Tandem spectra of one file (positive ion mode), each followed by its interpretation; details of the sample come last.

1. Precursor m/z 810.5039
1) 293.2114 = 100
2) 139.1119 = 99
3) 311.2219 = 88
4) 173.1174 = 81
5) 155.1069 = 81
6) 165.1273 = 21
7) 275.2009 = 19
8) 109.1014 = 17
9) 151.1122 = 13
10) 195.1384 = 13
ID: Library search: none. No formula scored well. Low-mass fragments fit 173.1174 C9H17O3+, 165.1273 C11H17O+, 155.1069 C9H15O2+, 151.1122 C10H15O+, 139.1119 C9H15O+, 109.1014 C8H13+. RT = 9.4 min

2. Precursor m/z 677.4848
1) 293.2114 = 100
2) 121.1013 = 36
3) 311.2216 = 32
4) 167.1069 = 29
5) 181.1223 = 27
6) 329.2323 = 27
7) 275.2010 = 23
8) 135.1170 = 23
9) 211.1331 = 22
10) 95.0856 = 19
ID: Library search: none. Candidate ion formulas, none certain: C36H69O11+ 0.77. Top candidate: [M+H]+ of C36H68O11. Assuming C36H69O11+: assigned ions: 329.2323 C18H33O5+, 311.2216 C18H31O4+, 293.2114 C18H29O3+, 275.2010 C18H27O2+, 211.1331 C12H19O3+, 181.1223 C11H17O2+, 167.1069 C10H15O2+, 135.1170 C10H15+, 121.1013 C9H13+, 95.0856 C7H11+. RT = 9.4 min

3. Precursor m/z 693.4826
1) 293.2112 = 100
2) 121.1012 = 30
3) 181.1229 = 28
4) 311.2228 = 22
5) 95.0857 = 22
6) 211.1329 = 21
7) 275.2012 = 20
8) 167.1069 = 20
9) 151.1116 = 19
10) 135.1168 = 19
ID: Ion formula probably C36H69O12+. Confidence 0.74. RT = 9.4 min.
Chance of each structure for C18H34O6 [2M+H]+: CCCCCC(O)C(O)C1OC1C(O)CCCCCCCC(=O)O: 0.14; something else: 0.86
Annotated peaks: 95.0857 C7H11+; 121.1012 C9H13+; 135.1168 C10H15+; 151.1116 C10H15O+; 167.1069 C10H15O2+; 181.1229 C11H17O2+; 211.1329 C12H19O3+; 275.2012 C18H27O2+; 293.2112 C18H29O3+; 311.2228 C18H31O4+

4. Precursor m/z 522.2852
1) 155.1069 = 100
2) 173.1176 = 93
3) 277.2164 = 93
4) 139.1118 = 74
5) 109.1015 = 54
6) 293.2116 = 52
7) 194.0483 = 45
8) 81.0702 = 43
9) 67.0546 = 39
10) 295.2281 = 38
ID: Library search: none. Candidate ion formulas, none certain: C31H40NO6+ 0.80. Assuming C31H40NO6+: assigned ions: 295.2281 C18H31O3+, 293.2116 C18H29O3+, 277.2164 C18H29O2+, 173.1176 C9H17O3+, 155.1069 C9H15O2+, 139.1118 C9H15O+, 109.1015 C8H13+, 81.0702 C6H9+, 67.0546 C5H7+. RT = 9.6 min

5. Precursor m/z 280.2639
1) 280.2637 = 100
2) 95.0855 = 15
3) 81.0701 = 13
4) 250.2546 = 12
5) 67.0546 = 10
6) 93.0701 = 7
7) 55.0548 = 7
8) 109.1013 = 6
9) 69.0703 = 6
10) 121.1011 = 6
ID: A weak lead: SPB 18:2;O2, C18H35NO2, [M+H-H2O]+. Confidence 0.66. RT = 9.7 min.
Annotated peaks: 55.0548 C4H7+; 67.0546 C5H7+; 69.0703 C5H9+; 81.0701 C6H9+; 93.0701 C7H9+; 95.0855 C7H11+; 109.1013 C8H13+; 121.1011 C9H13+; 280.2637 precursor

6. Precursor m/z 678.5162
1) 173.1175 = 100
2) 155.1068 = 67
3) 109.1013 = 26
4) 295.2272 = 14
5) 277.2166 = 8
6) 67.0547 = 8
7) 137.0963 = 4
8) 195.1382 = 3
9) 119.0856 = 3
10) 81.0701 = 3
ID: Ion formula probably C36H72NO10+. Confidence 0.66. RT = 9.8 min.
Annotated peaks: 67.0547 C5H7+; 109.1013 C8H13+; 155.1068 C9H15O2+; 173.1175 C9H17O3+; 277.2166 C18H29O2+; 295.2272 C18H31O3+

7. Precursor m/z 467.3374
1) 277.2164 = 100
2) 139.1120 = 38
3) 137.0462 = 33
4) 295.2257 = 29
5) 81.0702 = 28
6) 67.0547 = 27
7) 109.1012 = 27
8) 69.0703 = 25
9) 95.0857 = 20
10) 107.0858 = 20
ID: Ion formula probably C27H47O6+. Confidence 0.60. RT = 9.8 min.
Annotated peaks: 67.0547 C5H7+; 69.0703 C5H9+; 81.0702 C6H9+; 95.0857 C7H11+; 107.0858 C8H11+; 109.1012 C8H13+; 139.1120 C9H15O+; 277.2164 C18H29O2+

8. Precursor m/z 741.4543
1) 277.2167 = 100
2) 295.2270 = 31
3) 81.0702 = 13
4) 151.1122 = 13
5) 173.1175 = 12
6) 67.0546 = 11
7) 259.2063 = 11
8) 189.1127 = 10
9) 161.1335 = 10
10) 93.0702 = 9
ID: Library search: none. Candidate ion formulas, none certain: C38H65N2O12+ 0.20; C41H66NaO10+ 0.09. Low-mass fragments fit 173.1175 C9H17O3+, 151.1122 C10H15O+, 93.0702 C7H9+, 81.0702 C6H9+, 67.0546 C5H7+. RT = 9.8 min

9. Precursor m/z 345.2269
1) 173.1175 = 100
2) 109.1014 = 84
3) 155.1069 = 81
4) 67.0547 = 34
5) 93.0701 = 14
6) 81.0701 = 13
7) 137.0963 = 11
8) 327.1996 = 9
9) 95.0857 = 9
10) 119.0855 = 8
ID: The ion at 173.1175 would be the monomer if this is a proton-bound dimer. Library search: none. Candidate ion formulas, none certain: C18H33O6+ 0.76. Top candidate: [M+H]+ of C18H32O6. Assuming C18H33O6+: fragment formulas: 173.1175 C9H17O3+, 155.1069 C9H15O2+, 137.0963 C9H13O+, 119.0855 C9H11+, 109.1014 C8H13+, 95.0857 C7H11+, 93.0701 C7H9+, 81.0701 C6H9+, 67.0547 C5H7+. RT = 9.8 min

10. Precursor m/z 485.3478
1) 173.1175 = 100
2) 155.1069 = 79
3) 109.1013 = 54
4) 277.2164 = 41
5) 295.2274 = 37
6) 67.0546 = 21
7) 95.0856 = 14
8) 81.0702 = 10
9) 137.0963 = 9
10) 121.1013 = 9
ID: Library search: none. Candidate ion formulas, none certain: C27H49O7+ 0.87. Top candidate: [M+H]+ of C27H48O7. Assuming C27H49O7+: fragments: 295.2274 C18H31O3+, 277.2164 C18H29O2+, 173.1175 C9H17O3+, 155.1069 C9H15O2+, 137.0963 C9H13O+, 121.1013 C9H13+, 109.1013 C8H13+, 95.0856 C7H11+, 81.0702 C6H9+, 67.0546 C5H7+. RT = 9.8 min

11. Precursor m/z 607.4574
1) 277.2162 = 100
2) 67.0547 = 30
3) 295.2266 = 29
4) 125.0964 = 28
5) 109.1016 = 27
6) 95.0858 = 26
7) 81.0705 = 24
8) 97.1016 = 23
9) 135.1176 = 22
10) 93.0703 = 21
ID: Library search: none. Candidate ion formulas, none certain: C36H63O7+ 0.85. Top candidate: [M+H]+ of C36H62O7. Assuming C36H63O7+: fragments: 295.2266 C18H31O3+, 277.2162 C18H29O2+, 135.1176 C10H15+, 125.0964 C8H13O+, 109.1016 C8H13+, 97.1016 C7H13+, 95.0858 C7H11+, 93.0703 C7H9+, 81.0705 C6H9+, 67.0547 C5H7+. RT = 9.8 min

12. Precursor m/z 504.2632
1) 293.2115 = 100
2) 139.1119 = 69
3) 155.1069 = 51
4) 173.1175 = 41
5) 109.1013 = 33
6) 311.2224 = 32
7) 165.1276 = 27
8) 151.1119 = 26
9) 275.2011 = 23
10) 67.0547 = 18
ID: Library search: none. Candidate ion formulas, none certain: C24H42NO8S+ 0.84. Assuming C24H42NO8S+: main product ions: 311.2224 C18H31O4+, 293.2115 C18H29O3+, 275.2011 C18H27O2+, 173.1175 C9H17O3+, 165.1276 C11H17O+, 155.1069 C9H15O2+, 151.1119 C10H15O+, 139.1119 C9H15O+, 109.1013 C8H13+, 67.0547 C5H7+. RT = 9.8 min

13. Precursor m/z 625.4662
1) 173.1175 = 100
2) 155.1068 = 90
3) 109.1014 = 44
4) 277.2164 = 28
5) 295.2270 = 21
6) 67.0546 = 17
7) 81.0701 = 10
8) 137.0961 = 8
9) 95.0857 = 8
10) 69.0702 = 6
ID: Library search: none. Candidate ion formulas, none certain: C36H65O8+ 0.33. Low-mass fragments fit 173.1175 C9H17O3+, 155.1068 C9H15O2+, 137.0961 C9H13O+, 109.1014 C8H13+, 95.0857 C7H11+, 81.0701 C6H9+, 69.0702 C5H9+, 67.0546 C5H7+. RT = 9.8 min

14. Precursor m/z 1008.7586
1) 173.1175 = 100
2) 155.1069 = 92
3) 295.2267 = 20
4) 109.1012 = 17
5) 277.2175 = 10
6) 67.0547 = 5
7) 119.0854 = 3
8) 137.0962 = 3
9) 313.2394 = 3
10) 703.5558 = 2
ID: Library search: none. No formula scored well. Low-mass fragments fit 173.1175 C9H17O3+, 155.1069 C9H15O2+, 109.1012 C8H13+. RT = 9.8 min

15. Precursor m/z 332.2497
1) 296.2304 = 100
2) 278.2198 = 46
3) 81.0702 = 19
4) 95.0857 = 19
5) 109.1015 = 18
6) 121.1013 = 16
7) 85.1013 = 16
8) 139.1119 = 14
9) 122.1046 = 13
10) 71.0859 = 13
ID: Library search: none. No formula scored well. Low-mass fragments fit 121.1013 C9H13+, 109.1015 C8H13+, 95.0857 C7H11+, 85.1013 C6H13+, 81.0702 C6H9+, 71.0859 C5H11+. RT = 9.8 min

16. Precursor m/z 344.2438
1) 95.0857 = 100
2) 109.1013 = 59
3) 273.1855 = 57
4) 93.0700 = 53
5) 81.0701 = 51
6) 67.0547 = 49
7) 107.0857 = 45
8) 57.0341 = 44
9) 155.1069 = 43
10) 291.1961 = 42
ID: A weak lead: FA 18:3;O3, C18H30O5, [M+NH4]+. Confidence 0.57. RT = 9.9 min.
Annotated peaks: 57.0341 C3H5O+; 67.0547 C5H7+; 81.0701 C6H9+; 93.0700 C7H9+; 95.0857 C7H11+; 107.0857 C8H11+; 109.1013 C8H13+; 155.1069 C9H15O2+; 273.1855 C18H25O2+ loss of H9NO3; 291.1961 C18H27O3+ loss of 2 H2O + NH3

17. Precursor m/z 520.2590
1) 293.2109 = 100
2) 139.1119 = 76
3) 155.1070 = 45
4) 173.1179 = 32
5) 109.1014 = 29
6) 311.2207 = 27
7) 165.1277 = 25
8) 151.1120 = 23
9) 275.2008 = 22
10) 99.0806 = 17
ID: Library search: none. Candidate ion formulas, none certain: C24H42NO9S+ 0.14. Low-mass fragments fit 173.1179 C9H17O3+, 165.1277 C11H17O+, 155.1070 C9H15O2+, 151.1120 C10H15O+, 139.1119 C9H15O+, 109.1014 C8H13+, 99.0806 C6H11O+. RT = 9.9 min

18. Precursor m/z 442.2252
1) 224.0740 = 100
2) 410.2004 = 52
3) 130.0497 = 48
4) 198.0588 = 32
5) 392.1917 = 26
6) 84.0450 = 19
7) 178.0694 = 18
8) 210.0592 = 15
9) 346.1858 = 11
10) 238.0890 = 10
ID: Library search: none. No formula scored well. Low-mass fragments fit 130.0497 C5H8NO3+, 84.0450 C4H6NO+. RT = 10.0 min

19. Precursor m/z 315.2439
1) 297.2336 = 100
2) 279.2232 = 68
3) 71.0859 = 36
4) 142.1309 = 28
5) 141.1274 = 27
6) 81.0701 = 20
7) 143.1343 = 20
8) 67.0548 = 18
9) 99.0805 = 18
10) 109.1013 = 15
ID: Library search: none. No formula scored well. Neutral losses: H2O to 297.2336, 2 H2O to 279.2232. Low-mass fragments fit 141.1274 C9H17O+, 109.1013 C8H13+, 99.0805 C6H11O+, 81.0701 C6H9+, 71.0859 C5H11+, 67.0548 C5H7+. RT = 10.1 min

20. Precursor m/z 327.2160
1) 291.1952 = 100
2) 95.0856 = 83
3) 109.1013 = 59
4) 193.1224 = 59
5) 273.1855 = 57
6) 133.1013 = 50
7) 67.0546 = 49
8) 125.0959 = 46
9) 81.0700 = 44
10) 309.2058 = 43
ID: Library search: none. No formula scored well. Neutral losses: H2O to 309.2058, 2 H2O to 291.1952, 3 H2O to 273.1855. Low-mass fragments fit 133.1013 C10H13+, 125.0959 C8H13O+, 109.1013 C8H13+, 95.0856 C7H11+, 81.0700 C6H9+, 67.0546 C5H7+. RT = 10.2 min

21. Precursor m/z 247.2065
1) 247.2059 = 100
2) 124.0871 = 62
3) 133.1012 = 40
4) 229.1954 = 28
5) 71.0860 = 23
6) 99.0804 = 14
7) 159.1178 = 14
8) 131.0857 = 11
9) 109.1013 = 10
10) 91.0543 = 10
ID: Ion formula C17H27O+; adduct and structure open. Confidence 1.00. RT = 10.2 min.
Annotated peaks: 71.0860 C5H11+; 91.0543 C7H7+; 99.0804 C6H11O+; 109.1013 C8H13+; 131.0857 C10H11+; 133.1012 C10H13+; 159.1178 C12H15+ loss of C5H12O; 229.1954 C17H25+ loss of H2O; 247.2059 precursor

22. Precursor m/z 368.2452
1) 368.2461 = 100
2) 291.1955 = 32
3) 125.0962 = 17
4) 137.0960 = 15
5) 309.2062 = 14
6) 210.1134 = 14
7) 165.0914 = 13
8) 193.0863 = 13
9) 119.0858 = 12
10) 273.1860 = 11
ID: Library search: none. No formula scored well. Low-mass fragments fit 165.0914 C10H13O2+, 137.0960 C9H13O+, 125.0962 C8H13O+, 119.0858 C9H11+. RT = 10.2 min

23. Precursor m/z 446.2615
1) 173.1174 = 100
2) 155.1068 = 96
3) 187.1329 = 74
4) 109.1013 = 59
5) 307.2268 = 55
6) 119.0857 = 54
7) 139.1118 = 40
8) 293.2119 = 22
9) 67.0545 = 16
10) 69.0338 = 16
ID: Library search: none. No formula scored well. Low-mass fragments fit 173.1174 C9H17O3+, 155.1068 C9H15O2+, 139.1118 C9H15O+, 119.0857 C9H11+, 109.1013 C8H13+, 69.0338 C4H5O+, 67.0545 C5H7+. RT = 10.4 min

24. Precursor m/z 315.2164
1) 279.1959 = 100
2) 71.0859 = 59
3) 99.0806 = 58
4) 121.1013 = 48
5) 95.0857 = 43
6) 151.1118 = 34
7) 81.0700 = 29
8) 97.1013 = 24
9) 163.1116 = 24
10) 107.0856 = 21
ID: Likely formula C17H30O5 ([M+H]+, ion C17H31O5+). Confidence 0.82. RT = 10.7 min.
Annotated peaks: 71.0859 C5H11+; 81.0700 C6H9+; 95.0857 C7H11+; 97.1013 C7H13+; 99.0806 C6H11O+; 107.0856 C8H11+; 121.1013 C9H13+; 151.1118 C10H15O+; 163.1116 C11H15O+; 279.1959 C17H27O3+ loss of 2 H2O

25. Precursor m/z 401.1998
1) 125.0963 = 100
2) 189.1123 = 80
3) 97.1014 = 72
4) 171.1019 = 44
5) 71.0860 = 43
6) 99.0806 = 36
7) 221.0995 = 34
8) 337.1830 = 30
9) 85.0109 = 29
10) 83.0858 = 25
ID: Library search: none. Candidate ion formulas, none certain: C20H33O6S+ 0.82. Assuming C20H33O6S+: assigned ions: 337.1830 C19H29O3S+, 221.0995 C13H17OS+, 189.1123 C9H17O4+, 171.1019 C9H15O3+, 125.0963 C8H13O+, 99.0806 C6H11O+, 97.1014 C7H13+, 85.0109 C4H5S+, 83.0858 C6H11+, 71.0860 C5H11+. Neutral losses: CH2O2 + H2O to 337.1830. RT = 10.7 min

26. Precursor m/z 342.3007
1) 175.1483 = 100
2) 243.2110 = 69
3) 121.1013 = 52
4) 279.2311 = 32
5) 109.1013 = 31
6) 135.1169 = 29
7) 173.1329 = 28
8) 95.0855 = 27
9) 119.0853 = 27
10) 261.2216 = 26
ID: Ion formula probably C20H40NO3+. Confidence 0.50. RT = 10.8 min.
Annotated peaks: 95.0855 C7H11+; 109.1013 C8H13+; 119.0853 C9H11+; 121.1013 C9H13+; 135.1169 C10H15+; 173.1329 C13H17+; 175.1483 C13H19+; 243.2110 C18H27+ loss of C2H13NO3; 261.2216 C18H29O+ loss of C2H11NO2; 279.2311 C18H31O2+ loss of C2H9NO

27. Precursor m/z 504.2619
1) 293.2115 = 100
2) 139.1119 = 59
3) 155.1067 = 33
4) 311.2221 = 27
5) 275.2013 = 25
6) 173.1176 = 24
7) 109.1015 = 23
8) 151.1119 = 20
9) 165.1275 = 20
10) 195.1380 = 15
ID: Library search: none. Candidate ion formulas, none certain: C24H42NO8S+ 0.13. Low-mass fragments fit 173.1176 C9H17O3+, 165.1275 C11H17O+, 155.1067 C9H15O2+, 151.1119 C10H15O+, 139.1119 C9H15O+, 109.1015 C8H13+. RT = 10.9 min

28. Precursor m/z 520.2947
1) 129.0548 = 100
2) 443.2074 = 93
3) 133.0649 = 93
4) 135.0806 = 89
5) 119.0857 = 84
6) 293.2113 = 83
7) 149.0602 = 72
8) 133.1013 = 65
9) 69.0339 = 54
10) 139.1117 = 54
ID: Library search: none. No formula scored well. Low-mass fragments fit 139.1117 C9H15O+, 135.0806 C9H11O+, 133.1013 C10H13+, 129.0548 C6H9O3+, 119.0857 C9H11+, 69.0339 C4H5O+. RT = 11.0 min

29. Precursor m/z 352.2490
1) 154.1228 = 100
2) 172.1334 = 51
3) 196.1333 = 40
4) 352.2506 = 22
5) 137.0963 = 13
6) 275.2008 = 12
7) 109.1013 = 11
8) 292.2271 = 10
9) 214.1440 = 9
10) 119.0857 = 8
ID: Ion formula probably C20H34NO4+. A better scan would help confirm this. Confidence 0.85. RT = 11.0 min.
Annotated peaks: 109.1013 C8H13+; 119.0857 C9H11+; 137.0963 C9H13O+; 154.1228 C9H16NO+; 172.1334 C9H18NO2+; 196.1333 C11H18NO2+; 214.1440 C11H20NO3+; 275.2008 C18H27O2+ loss of C2H7NO2; 292.2271 C18H30NO2+ loss of C2H4O2; 352.2506 precursor

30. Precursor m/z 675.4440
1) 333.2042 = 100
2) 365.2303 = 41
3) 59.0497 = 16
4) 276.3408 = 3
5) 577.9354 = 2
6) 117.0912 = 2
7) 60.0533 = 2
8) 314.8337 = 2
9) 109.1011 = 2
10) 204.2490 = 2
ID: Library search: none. Candidate ion formulas, none certain: C37H64NaO9+ 0.52. Top candidate: [M+Na]+ of C37H64O9. Assuming C37H64NaO9+: main product ions: 365.2303 C19H34NaO5+, 333.2042 C18H30NaO4+, 59.0497 C3H7O+. RT = 11.0 min

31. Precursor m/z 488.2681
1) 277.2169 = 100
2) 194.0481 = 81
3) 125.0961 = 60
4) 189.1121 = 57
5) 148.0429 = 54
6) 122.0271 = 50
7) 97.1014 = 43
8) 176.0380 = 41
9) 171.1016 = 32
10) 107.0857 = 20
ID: Likely formula C24H41NO7S ([M+H]+, ion C24H42NO7S+). Confidence 0.77. RT = 11.0 min.
Annotated peaks: 97.1014 C7H13+; 107.0857 C8H11+; 122.0271 C3H8NO2S+; 125.0961 C8H13O+; 148.0429 C5H10NO2S+; 171.1016 C9H15O3+; 176.0380 C6H10NO3S+; 189.1121 C9H17O4+; 194.0481 C6H12NO4S+; 277.2169 C18H29O2+

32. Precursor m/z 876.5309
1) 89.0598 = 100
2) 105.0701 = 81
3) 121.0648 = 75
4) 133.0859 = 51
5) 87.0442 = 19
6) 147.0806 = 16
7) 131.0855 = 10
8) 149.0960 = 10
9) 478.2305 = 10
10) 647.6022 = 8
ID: Likely formula C44H74O16 ([M+NH4]+, ion C44H78NO16+). Confidence 0.73. RT = 11.1 min.
Annotated peaks: 87.0442 C4H7O2+; 89.0598 C4H9O2+; 105.0701 C8H9+; 121.0648 C8H9O+; 131.0855 C10H11+; 133.0859 C6H13O3+; 147.0806 C10H11O+; 149.0960 C10H13O+; 478.2305 C21H36NO11+

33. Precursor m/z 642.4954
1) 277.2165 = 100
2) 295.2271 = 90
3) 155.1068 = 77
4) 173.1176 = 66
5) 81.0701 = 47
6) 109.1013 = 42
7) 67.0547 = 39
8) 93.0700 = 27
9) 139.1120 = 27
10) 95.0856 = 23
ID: A weak lead: FA 18:2;O2, C18H32O4, [2M+NH4]+. Another ion of the same compound would help confirm this. Confidence 0.54. RT = 11.3 min.
Annotated peaks: 67.0547 C5H7+; 81.0701 C6H9+; 93.0700 C7H9+; 95.0856 C7H11+; 109.1013 C8H13+; 139.1120 C9H15O+; 155.1068 C9H15O2+; 173.1176 C9H17O3+; 277.2165 C18H29O2+; 295.2271 C18H31O3+

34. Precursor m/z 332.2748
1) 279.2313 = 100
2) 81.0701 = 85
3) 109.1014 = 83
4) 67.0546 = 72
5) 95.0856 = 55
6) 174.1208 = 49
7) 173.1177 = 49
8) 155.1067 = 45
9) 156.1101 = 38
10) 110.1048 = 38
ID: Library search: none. No formula scored well. Low-mass fragments fit 109.1014 C8H13+, 95.0856 C7H11+, 81.0701 C6H9+, 67.0546 C5H7+. RT = 11.4 min

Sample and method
Source given for the study: 818|Bacteroides thetaiotaomicron
Acquired on: Q Exactive
Run details: extract: C18 SPE, methanol-water (1:1); time: 72 h; method: C18 reverse phase, positive mode, Q Exactive; treatment: Tomato extract; medium: PSB
Project: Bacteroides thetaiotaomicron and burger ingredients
